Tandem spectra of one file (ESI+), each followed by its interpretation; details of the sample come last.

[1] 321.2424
m/z 81.0700 328 <C6H9+>; 93.0701 250 <C7H9+>; 95.0855 398 <C7H11+>; 105.0702 216 <C8H9+>; 107.0853 442 <C8H11+>; 109.1012 630 <C8H13+>; 121.1013 319 <C9H13+>; 123.1167 418 <C9H15+ (C11H18O3 lost)>; 133.1010 224 <C10H13+ (C10H20O3 lost)>; 145.1017 250 <C11H13+ (C9H20O3 lost)>; 147.1168 301 <C11H15+ (C9H18O3 lost)>; 149.1325 731 <C11H17+ (C9H16O3 lost)>; 159.1167 277 <C12H15+ (C8H18O3 lost)>; 173.1326 233 <C13H17+ (C7H16O3 lost)>; 187.1474 213 <C14H19+ (C6H14O3 lost)>; 275.2379 214 <C19H31O+ (CH2O2 lost)>; 279.9150 397; 285.2231 364; 289.1811 359; 303.1969 221; 303.2335 999; 321.2427 331 <C20H33O3+ (precursor)>.
Annotation?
C20H33O3+; most likely C20H32O3 as [M+H]+. No structure assigned. Likely class: Prenol lipids. (p = 0.82). Retention time: 5.9 min.

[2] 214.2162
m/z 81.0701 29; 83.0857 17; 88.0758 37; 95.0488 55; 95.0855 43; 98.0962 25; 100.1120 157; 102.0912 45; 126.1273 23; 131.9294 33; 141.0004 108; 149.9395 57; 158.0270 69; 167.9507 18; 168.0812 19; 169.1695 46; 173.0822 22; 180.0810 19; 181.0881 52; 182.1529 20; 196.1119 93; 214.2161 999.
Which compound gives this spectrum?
Tentative composition C13H28NO+. Retention time: 6.0 min.

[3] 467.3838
m/z 81.0701 53 <C6H9+>; 91.0543 46 <C7H7+>; 95.0857 68 <C7H11+>; 107.0856 58 <C8H11+>; 109.1012 52 <C8H13+>; 119.0855 41 <C9H11+>; 121.1011 50 <C9H13+>; 147.1169 40 <C11H15+>; 163.1479 42 <C12H19+>; 209.2019 53 <C13H25N2+>; 210.1852 999 <C13H24NO+>; 227.2123 175 <C13H27N2O+>; 333.2052 52; 467.3861 56 <C27H51N2O4+ (precursor)>.
What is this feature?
C27H51N2O4+; most likely C27H50N2O4 as [M+H]+. No structure assigned. (p = 0.85). Retention time: 6.0 min.

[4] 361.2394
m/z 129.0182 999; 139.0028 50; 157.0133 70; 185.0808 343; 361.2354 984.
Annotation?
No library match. Formula: undetermined. Small ions: 157.0133 C6H5O5+, 129.0182 C5H5O4+. Retention time: 6.0 min.

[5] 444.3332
m/z 89.0598 762; 93.0699 150 <C7H9+>; 95.0855 137 <C7H11+>; 121.0648 610 <C8H9O+>; 133.0861 516; 165.0911 396 <C10H13O2+>; 209.1174 155 <C12H17O3+>; 215.1427 137 <C15H19O+>; 225.1278 148 <C16H17O+>; 233.1902 160 <C16H25O+>; 239.1430 143 <C17H19O+>; 257.1545 190; 267.1382 255; 275.1643 160; 285.1484 267; 299.1633 183; 303.1604 177; 315.1804 999 <C16H27O6+ (C8H19N lost)>; 317.1747 276; 345.1679 233; 363.1820 140; 427.3049 288 <C24H43O6+ (NH3 lost)>.
What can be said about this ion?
Tentative composition C24H46NO6+. (p = 0.85). Retention time: 6.0 min.

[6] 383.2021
m/z 81.0701 123 <C6H9+>; 85.0648 100 <C5H9O+>; 93.0701 104 <C7H9+>; 95.0854 213 <C7H11+>; 107.0855 133 <C8H11+>; 109.1013 219 <C8H13+>; 119.0857 146 <C9H11+>; 121.1012 106 <C9H13+>; 123.0803 128 <C8H11O+>; 133.1012 118 <C10H13+>; 135.1169 101 <C10H15+>; 157.1018 121 <C12H13+>; 159.1166 124 <C12H15+>; 161.1335 92 <C12H17+>; 171.1165 91 <C13H15+>; 277.1952 132; 305.1887 127; 323.1657 104; 323.2010 190; 351.1958 100; 365.2111 142; 383.2021 999 <C18H32NaO7+ (precursor)>.
What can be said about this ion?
Tentatively Tributyl citrate, CCCCOC(=O)CC(O)(CC(=O)OCCCC)C(=O)OCCCC or a related isomer (C18H32O7, [M+Na]+). Another ion of the same compound would help confirm this. (p = 0.68). Retention time: 6.0 min.

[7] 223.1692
m/z 107.0853 74 <C8H11+ (C6H12O2 lost)>; 109.0650 28 <C7H9O+ (C7H14O lost)>; 121.1011 30 <C9H13+ (C5H10O2 lost)>; 125.0961 317 <C8H13O+ (C6H10O lost)>; 149.0234 607; 163.1117 25 <C11H15O+ (C3H8O lost)>; 167.1066 497 <C10H15O2+ (C4H8 lost)>; 177.0545 108; 181.1593 40 <C12H21O+ (C2H2O lost)>; 223.1693 999 <C14H23O2+ (precursor)>.
Which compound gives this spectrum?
C14H23O2+; most likely C14H22O2 as [M+H]+. No structure assigned. (p = 0.75). Retention time: 6.2 min.

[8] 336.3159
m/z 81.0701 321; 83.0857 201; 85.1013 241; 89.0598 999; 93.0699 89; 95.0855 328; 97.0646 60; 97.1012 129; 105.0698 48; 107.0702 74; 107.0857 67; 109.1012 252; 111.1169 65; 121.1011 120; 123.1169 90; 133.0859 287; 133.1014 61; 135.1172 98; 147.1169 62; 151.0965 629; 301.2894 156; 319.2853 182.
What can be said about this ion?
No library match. Formula: undetermined. Small ions: 135.1172 C10H15+, 133.1014 C10H13+, 133.0859 C6H13O3+, 123.1169 C9H15+, 121.1011 C9H13+, 111.1169 C8H15+, 109.1012 C8H13+, 107.0857 C8H11+, 107.0702 C4H11O3+, 97.1012 C7H13+, 97.0646 C6H9O+, 95.0855 C7H11+, 93.0699 C7H9+, 89.0598 C4H9O2+, 85.1013 C6H13+, 83.0857 C6H11+, 81.0701 C6H9+. Possible markers: 133.0859 (polyethylene glycol unit), 89.0598 (polyethylene glycol unit). Retention time: 6.3 min.

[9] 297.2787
m/z 79.0543 243 <C6H7+>; 81.0700 892 <C6H9+>; 83.0856 774 <C6H11+>; 85.1013 266 <C6H13+>; 93.0700 411 <C7H9+>; 95.0854 843 <C7H11+>; 97.0646 433 <C6H9O+>; 97.1012 753 <C7H13+>; 107.0855 410 <C8H11+ (C11H26O2 lost)>; 109.1012 508 <C8H13+ (C11H24O2 lost)>; 111.0804 229 <C7H11O+ (C12H26O lost)>; 111.1167 452 <C8H15+ (C11H22O2 lost)>; 121.1011 836 <C9H13+ (C10H24O2 lost)>; 123.1166 223 <C9H15+ (C10H22O2 lost)>; 125.0960 275 <C8H13O+ (C11H24O lost)>; 135.1168 999 <C10H15+ (C9H22O2 lost)>; 139.1114 212 <C9H15O+ (C10H22O lost)>; 149.1324 605 <C11H17+ (C8H20O2 lost)>; 163.1478 360 <C12H19+ (C7H18O2 lost)>; 177.1644 214; 247.2421 991 <C18H31+ (CH6O2 lost)>; 265.2521 621 <C18H33O+ (CH4O lost)>.
What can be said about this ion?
C19H37O2+; most likely C19H36O2 as [M+H]+. No structure assigned. Likely class: Fatty Acyls. (p = 0.84). Retention time: 6.5 min.

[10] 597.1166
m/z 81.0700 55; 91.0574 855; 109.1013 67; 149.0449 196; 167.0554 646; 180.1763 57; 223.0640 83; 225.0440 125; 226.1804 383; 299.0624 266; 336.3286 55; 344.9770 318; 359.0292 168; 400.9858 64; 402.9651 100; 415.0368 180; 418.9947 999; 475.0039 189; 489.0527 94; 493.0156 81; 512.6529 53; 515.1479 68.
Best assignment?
Likely siloxane background ion. (p = 0.95). Retention time: 6.5 min.

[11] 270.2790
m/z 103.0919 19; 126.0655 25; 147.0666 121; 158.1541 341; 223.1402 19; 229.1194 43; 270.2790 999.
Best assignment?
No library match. Formula: undetermined. Small ions: 158.1541 C9H20NO+. Retention time: 6.5 min.

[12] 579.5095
m/z 81.0702 153 <C6H9+>; 83.0853 104 <C6H11+>; 95.0855 186 <C7H11+>; 97.1011 61 <C7H13+>; 107.0861 48 <C8H11+>; 109.1011 118 <C8H13+>; 121.1011 72 <C9H13+>; 123.1168 60 <C9H15+>; 135.1170 53 <C10H15+>; 163.1479 58 <C12H19+>; 167.0560 67; 180.1748 149 <C12H22N+>; 210.1852 76 <C13H24NO+>; 226.1803 999 <C13H24NO2+>; 244.1908 73 <C13H26NO3+>; 301.2893 50 <C22H37+>; 319.2988 132 <C22H39O+>; 336.3270 79 <C22H42NO+>.
Which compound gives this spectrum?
Tentative composition C35H67N2O4+. Another ion of the same compound would help confirm this. (p = 0.85). Retention time: 6.6 min.

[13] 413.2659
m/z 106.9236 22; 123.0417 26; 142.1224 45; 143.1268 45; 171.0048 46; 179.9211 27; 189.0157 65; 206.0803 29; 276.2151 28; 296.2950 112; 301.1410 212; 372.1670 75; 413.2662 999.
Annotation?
Tentatively Diisooctyl phthalate, CC(C)CCCCCOC(=O)c1ccccc1C(=O)OCCCCCC(C)C or a related isomer (C24H38O4, [M+Na]+). Retention time: 7.1 min.

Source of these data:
Source given for the study: environmental samples
MS platform: Q Exactive
Preparation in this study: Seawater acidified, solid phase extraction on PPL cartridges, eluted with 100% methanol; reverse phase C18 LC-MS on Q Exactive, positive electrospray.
Run details: material: dissolved organic matter from seawater (PPL extract); setting: Station M; extract: solid phase extraction (PPL), methanol; method: C18 reverse phase, Q Exactive, positive ESI
Study: Lab ETNP 2017 and 2018
Accession: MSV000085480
